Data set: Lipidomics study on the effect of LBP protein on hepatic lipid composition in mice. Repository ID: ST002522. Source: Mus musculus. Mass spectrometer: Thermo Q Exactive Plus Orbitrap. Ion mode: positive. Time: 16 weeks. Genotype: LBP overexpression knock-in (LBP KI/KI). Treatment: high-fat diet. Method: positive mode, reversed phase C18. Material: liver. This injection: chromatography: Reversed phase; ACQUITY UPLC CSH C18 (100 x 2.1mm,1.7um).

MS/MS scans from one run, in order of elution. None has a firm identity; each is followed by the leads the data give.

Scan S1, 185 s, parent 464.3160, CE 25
strong (>30%): 155.0112 [C3H8O5P+] 171.1378 310.3118 [C20H40NO+] 421.2733 [C21H42O6P+ (C2H5N lost)]
Annotation?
Likely the lipid LPE 18:0 (C23H48NO7P, [M+H-H2O]+). (p = 0.74)

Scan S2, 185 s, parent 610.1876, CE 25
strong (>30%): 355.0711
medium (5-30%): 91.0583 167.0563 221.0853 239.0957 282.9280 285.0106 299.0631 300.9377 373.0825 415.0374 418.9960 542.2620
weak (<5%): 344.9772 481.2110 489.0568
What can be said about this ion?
Likely siloxane background ion. (p = 0.95)

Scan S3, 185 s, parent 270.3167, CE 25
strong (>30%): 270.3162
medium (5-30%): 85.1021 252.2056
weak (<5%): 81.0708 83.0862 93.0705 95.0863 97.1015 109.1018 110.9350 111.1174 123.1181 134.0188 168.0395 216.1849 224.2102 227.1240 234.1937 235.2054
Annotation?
Composition C18H40N+; not identified further.

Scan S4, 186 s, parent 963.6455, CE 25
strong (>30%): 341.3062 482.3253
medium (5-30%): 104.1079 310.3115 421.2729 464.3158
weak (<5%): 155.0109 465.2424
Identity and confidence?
Composition C46H97N2O14P2+; not identified further.

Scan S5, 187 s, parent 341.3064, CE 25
strong (>30%): 341.3064 [C21H41O3+ precursor]
weak (<5%): 81.0708 [C6H9+] 83.0865 [C6H11+] 85.1021 [C6H13+] 89.0603 95.0864 [C7H11+] 97.1020 [C7H13+] 107.0857 [C8H11+] 109.1022 [C8H13+] 111.1176 [C8H15+] 121.1016 [C9H13+] 123.1181 [C9H15+] 125.1325 135.1176 [C10H15+] 137.1329 [C10H17+] 245.2269 249.1854 263.2371 267.2702 [C18H35O+ (C3H6O2 lost)] 281.2498 [C18H33O2+ (C3H8O lost)] 285.2802 [C18H37O2+ (C3H4O lost)] 299.2253 299.2573
Annotation?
Likely the lipid MG 18:0 (C21H42O4, [M+H-H2O]+). (p = 0.87)

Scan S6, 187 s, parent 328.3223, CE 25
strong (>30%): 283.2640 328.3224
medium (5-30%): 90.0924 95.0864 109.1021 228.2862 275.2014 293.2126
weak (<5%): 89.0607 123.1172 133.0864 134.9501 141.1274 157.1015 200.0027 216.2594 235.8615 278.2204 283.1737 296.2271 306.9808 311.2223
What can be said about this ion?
Ion formula probably C20H42NO2+. This spectrum alone may not be enough to confirm it.

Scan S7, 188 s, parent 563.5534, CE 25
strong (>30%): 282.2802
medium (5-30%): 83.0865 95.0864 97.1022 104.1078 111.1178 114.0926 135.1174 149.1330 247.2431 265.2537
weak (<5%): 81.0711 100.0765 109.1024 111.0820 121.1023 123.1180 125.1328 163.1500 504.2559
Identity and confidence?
Composition C36H71N2O2+; not identified further.

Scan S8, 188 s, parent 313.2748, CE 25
strong (>30%): 271.2274 295.2278 313.2749 [C19H37O3+ precursor]
medium (5-30%): 81.0709 [C6H9+] 83.0865 [C6H11+] 85.1020 [C6H13+] 90.9776 95.0864 [C7H11+] 97.1021 [C7H13+] 109.1018 [C8H13+] 111.1175 [C8H15+] 113.0970 [C7H13O+] 119.0867 [C9H11+] 121.1024 [C9H13+] 123.0809 [C8H11O+] 123.1178 [C9H15+] 125.0969 [C8H13O+] 127.1121 [C8H15O+] 133.1018 [C10H13+] 137.0970 [C9H13O+] 137.1329 [C10H17+] 141.1281 [C9H17O+] 147.1174 [C11H15+] 151.1123 [C10H15O+] 165.1274 175.1485 217.1955 229.8215 235.2069 [C16H27O+ (C3H10O2 lost)] 239.2387 [C16H31O+ (C3H6O2 lost)] 248.9014 249.2227 [C17H29O+ (C2H8O2 lost)] 266.9131 271.1949 277.2174 299.2600 [C18H35O3+ (CH2 lost)]
Best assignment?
Composition C19H37O3+; not identified further. Possibly formed in the source. (p = 0.99) The spectrum may be mixed.
